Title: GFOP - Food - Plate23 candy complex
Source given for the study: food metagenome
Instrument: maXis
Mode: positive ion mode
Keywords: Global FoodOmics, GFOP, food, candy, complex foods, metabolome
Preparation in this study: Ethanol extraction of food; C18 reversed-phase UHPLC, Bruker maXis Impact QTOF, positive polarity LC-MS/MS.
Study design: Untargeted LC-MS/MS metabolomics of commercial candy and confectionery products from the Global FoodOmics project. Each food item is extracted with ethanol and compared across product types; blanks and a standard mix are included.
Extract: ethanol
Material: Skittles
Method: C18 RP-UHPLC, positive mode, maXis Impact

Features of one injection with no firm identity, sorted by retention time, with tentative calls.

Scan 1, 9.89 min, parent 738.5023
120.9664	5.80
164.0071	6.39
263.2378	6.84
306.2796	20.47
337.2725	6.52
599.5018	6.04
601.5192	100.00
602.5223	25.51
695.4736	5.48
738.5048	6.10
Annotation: C39H74NNaO8P+; most likely C39H74NO8P as [M+Na]+. No structure assigned. Class: Glycerophospholipids.
Annotated peaks: 164.0071: C2H8NNaO4P+; 337.2725: C21H37O3+; 738.5048: precursor

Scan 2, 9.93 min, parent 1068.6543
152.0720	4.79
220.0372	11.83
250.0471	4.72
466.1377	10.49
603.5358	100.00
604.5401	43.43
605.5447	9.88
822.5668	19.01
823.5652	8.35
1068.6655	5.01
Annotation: C53H99NO18P+; most likely C53H98NO18P as [M+H]+. No structure assigned.

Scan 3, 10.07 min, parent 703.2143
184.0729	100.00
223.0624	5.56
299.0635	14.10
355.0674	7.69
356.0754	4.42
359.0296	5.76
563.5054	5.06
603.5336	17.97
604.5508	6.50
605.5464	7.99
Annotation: Reads as siloxane background ion. A better scan would help confirm this.

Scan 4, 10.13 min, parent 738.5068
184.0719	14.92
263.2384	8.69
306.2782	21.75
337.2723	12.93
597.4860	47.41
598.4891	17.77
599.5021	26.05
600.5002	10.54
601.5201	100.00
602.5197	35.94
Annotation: Ion formula C41H73NO8P+; adduct and structure open. Class: Glycerophospholipids.
Annotated peaks: 184.0719: C5H15NO4P+; 306.2782: C20H36NO+; 337.2723: C21H37O3+; 597.4860: C39H65O4+ (C2H8NO4P lost); 599.5021: C39H67O4+ (C2H6NO4P lost)

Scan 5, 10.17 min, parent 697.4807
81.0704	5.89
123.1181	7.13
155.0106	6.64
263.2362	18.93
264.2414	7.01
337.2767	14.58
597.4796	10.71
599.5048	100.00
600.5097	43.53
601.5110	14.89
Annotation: Ion formula C39H70O8P+; adduct and structure open. A better scan would help confirm this.

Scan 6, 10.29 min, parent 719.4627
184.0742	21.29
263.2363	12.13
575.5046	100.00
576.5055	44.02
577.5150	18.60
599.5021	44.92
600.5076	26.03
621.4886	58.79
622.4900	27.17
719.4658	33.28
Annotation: Ion formula probably C39H69NaO8P+.

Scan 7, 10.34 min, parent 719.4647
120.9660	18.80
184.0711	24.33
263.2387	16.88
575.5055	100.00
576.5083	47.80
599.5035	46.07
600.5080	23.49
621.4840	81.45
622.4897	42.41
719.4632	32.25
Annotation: Ion formula probably C39H69NaO8P+.

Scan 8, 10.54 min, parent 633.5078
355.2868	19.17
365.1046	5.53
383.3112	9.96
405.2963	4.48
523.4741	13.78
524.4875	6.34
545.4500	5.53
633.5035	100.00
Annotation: Ion formula C37H70NaO6+; adduct and structure open.

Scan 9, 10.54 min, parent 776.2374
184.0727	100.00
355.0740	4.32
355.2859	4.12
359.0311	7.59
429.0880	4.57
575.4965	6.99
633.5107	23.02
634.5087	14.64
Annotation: Reads as siloxane background ion. A better scan would help confirm this.

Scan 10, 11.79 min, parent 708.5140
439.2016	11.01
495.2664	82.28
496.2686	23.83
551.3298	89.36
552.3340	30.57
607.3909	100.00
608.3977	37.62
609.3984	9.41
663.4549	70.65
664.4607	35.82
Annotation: Precursor loses C2H7N to 663.4549. Formula candidates: C51H66NO+ (81% of fragment height). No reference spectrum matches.

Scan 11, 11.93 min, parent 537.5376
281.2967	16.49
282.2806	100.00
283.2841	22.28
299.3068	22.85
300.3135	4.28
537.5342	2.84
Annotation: Ion formula C34H69N2O2+; adduct and structure open. A better scan would help confirm this.
